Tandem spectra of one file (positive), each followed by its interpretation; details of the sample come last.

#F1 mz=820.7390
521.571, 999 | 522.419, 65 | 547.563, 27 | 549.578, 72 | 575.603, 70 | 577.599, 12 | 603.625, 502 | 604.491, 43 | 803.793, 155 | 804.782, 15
Tentative composition C51H98NO6+. tR 27.2 min.

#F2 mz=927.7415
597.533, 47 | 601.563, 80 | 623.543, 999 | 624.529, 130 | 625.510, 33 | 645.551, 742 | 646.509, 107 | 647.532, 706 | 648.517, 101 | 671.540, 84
The ion is C59H100NaO6+. A better scan would help confirm this. tR 27.2 min.

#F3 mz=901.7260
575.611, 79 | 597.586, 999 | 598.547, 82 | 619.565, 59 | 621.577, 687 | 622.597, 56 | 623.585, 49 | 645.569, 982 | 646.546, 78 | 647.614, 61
The ion is C57H98NaO6+. A better scan would help confirm this. tR 27.2 min.

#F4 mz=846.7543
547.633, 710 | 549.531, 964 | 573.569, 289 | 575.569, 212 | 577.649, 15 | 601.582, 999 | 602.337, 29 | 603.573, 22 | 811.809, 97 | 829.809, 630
Tentative composition C53H100NO6+. A better scan would help confirm this. tR 27.2 min.

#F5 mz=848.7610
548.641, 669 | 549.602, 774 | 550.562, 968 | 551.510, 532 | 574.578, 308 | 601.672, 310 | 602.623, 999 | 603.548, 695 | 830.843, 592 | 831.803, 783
Tentative composition C53H100NO6+. The selected precursor is its M+2 isotope peak. tR 27.2 min.

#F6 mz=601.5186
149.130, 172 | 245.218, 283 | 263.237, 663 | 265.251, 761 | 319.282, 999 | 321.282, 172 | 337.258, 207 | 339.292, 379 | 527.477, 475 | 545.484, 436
Tentative composition C39H69O4+. tR 27.3 min.

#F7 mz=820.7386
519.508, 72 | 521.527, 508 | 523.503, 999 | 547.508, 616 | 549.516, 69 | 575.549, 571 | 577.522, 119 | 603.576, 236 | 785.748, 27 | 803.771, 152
Tentative composition C51H98NO6+. tR 27.3 min.

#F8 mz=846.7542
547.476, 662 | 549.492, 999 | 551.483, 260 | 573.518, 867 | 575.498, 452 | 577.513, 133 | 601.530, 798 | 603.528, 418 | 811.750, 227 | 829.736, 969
The ion is C53H100NO6+. A better scan would help confirm this. tR 27.4 min.

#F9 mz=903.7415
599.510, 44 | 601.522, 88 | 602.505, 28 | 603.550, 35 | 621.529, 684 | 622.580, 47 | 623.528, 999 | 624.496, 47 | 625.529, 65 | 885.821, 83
C57H100NaO6+; most likely C57H100O6 as [M+Na]+. No structure assigned. Class: Glycerolipids. A better scan would help confirm this. (p = 0.89). tR 27.4 min.
Assigned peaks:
601.522 = C39H69O4+
623.528 = C38H71O6+

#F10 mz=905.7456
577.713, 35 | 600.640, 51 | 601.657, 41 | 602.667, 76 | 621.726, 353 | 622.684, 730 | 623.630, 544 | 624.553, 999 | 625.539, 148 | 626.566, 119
Tentative composition C57H100NaO6+. The selected precursor is its M+2 isotope peak. tR 27.4 min.

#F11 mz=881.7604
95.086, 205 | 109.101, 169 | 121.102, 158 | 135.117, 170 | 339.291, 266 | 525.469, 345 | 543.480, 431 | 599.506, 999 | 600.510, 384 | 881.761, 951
C57H101O6+; most likely C57H100O6 as [M+H]+. No structure assigned. Class: Glycerolipids. (p = 0.88). tR 27.4 min.
Assigned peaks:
95.086 = C7H11+
109.101 = C8H13+
121.102 = C9H13+
135.117 = C10H15+
339.291 = C21H39O3+
525.469 = C36H61O2+
543.480 = C36H63O3+
599.506 = C39H67O4+
881.761 = C57H101O6+ (precursor)

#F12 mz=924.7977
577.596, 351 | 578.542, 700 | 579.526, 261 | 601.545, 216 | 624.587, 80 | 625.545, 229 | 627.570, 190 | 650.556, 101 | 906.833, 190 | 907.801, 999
Tentative composition C59H106NO6+. Class: Glycerolipids. A better scan would help confirm this. (p = 0.88). tR 27.4 min.
Assigned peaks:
578.542 = C41H70O+•
601.545 = C39H71NO3+•
625.545 = C41H71NO3+•
627.570 = C42H75O3+
907.801 = C59H105NO5+•

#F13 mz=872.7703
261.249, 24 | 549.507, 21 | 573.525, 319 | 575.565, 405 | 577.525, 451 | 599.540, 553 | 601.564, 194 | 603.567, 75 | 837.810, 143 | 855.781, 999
Tentative composition C55H102NO6+. tR 27.5 min.

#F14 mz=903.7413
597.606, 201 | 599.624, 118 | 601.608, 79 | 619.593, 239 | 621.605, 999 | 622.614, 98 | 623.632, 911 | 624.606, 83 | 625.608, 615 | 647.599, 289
The ion is C57H100NaO6+. A better scan would help confirm this. tR 27.5 min.

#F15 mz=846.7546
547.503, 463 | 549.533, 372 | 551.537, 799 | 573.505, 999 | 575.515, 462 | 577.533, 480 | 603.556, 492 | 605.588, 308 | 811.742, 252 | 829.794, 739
Tentative composition C53H100NO6+. tR 27.5 min.

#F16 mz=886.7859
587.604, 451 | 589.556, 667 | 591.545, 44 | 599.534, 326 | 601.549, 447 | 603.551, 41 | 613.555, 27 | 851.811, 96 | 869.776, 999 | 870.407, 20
Tentative composition C56H104NO6+. tR 27.5 min.

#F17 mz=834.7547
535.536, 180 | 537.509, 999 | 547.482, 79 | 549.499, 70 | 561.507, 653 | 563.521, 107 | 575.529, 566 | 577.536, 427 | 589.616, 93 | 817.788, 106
Tentative composition C52H100NO6+. tR 27.6 min.

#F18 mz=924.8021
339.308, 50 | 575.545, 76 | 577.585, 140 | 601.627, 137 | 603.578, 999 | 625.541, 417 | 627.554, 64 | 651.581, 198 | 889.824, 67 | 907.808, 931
Tentative composition C59H106NO6+. tR 27.6 min.

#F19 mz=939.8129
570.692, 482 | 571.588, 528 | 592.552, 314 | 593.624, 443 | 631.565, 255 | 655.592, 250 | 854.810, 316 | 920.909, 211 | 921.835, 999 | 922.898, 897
Tentative composition C59H107N2O6+. Another ion of the same compound would help confirm this. tR 27.6 min.

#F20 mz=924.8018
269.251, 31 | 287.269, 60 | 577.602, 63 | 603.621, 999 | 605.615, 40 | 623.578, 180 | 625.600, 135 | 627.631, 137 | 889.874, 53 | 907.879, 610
Tentative composition C59H106NO6+. tR 27.7 min.

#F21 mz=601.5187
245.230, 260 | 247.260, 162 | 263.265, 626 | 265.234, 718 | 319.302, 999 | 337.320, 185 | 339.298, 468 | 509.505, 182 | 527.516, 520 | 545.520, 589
Tentative composition C39H69O4+. tR 27.8 min.

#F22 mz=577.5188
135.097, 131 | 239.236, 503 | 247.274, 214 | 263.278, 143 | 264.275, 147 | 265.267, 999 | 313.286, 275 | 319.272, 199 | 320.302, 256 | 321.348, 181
The ion is C37H69O4+. A better scan would help confirm this. tR 27.8 min.

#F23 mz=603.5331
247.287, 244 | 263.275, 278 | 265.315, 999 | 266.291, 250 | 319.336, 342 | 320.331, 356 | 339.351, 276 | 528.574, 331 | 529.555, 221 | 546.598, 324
Tentative composition C39H71O4+. A better scan would help confirm this. tR 27.8 min.

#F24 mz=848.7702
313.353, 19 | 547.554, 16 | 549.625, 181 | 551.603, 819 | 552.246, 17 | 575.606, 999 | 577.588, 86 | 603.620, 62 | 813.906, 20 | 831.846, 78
The ion is C53H102NO6+. A better scan would help confirm this. tR 27.8 min.

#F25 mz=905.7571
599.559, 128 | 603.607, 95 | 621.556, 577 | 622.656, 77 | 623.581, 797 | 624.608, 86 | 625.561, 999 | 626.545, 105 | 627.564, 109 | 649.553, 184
Tentative composition C59H101O6+. A better scan would help confirm this. tR 27.9 min.

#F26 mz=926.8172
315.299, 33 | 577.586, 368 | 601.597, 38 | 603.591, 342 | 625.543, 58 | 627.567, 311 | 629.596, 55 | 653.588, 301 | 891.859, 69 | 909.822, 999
Tentative composition C59H108NO6+. tR 28.0 min.

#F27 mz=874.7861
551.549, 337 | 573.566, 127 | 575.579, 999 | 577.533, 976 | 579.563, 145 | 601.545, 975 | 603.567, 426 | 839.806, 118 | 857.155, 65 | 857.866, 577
Tentative composition C55H104NO6+. tR 28.0 min.

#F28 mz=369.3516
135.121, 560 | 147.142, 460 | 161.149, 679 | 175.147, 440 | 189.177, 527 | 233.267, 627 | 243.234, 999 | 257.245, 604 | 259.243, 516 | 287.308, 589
Tentative composition C27H45+. A better scan would help confirm this. Much of the strong signal is not assigned to this ion. tR 28.0 min.

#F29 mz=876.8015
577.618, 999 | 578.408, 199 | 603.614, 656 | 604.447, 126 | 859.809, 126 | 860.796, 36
Tentative composition C55H106NO6+. tR 28.1 min.

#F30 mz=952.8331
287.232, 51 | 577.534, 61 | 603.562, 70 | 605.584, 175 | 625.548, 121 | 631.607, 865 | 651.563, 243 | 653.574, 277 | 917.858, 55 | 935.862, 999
The ion is C61H110NO6+. A better scan would help confirm this. tR 28.1 min.

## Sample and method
Species: Homo sapiens
Instrument: LTQ Velos ETD
Run details: material: blood plasma; clinical group: reference population, no known metabolic disease; method: LC-MS/MS lipidomics positive mode
Study: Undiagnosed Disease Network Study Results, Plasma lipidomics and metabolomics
